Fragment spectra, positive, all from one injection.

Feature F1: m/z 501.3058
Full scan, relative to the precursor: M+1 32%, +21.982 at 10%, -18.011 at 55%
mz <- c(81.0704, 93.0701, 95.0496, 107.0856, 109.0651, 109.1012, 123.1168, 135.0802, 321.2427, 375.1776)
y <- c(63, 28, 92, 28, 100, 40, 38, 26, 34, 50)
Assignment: Ion C26H45O9+, likely [M+H]+ of C26H44O9; structure open. Confidence 0.86. RT = 5.7 min Collision energy 40.
Peaks: 81.0704 = C6H9+; 93.0701 = C7H9+; 95.0496 = C6H7O+; 107.0856 = C8H11+; 109.0651 = C7H9O+; 109.1012 = C8H13+; 123.1168 = C9H15+; 135.0802 = C9H11O+; 321.2427 = C20H33O3+

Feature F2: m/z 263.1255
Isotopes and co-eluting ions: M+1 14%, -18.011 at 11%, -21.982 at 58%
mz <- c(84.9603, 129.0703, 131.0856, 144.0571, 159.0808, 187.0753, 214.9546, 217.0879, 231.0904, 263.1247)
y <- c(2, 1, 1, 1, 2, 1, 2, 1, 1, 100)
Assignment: Ion formula C13H20NaO4+; adduct and structure open. This ion alone may not settle the call. RT = 5.7 min Collision energy 40.

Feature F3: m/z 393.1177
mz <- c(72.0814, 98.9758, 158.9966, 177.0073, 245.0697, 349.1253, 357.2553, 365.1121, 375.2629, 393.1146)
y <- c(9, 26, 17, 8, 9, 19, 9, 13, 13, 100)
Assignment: Small ions: 72.0814 C4H10N+. The spectrum may be mixed. RT = 5.7 min Collision energy 40.

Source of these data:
Organism: Triticum aestivum
Acquired on: Thermo Q Exactive HF-X Orbitrap
Extract: 80% methanol
Material: grain
Method: positive polarity, C18
Strain: Zhengmai 7698
Sample: sample source: wheat grains; chromatography: Reversed phase; Thermo Hypersil GOLD C18 (100 x 2.1mm, 1.9um)
Data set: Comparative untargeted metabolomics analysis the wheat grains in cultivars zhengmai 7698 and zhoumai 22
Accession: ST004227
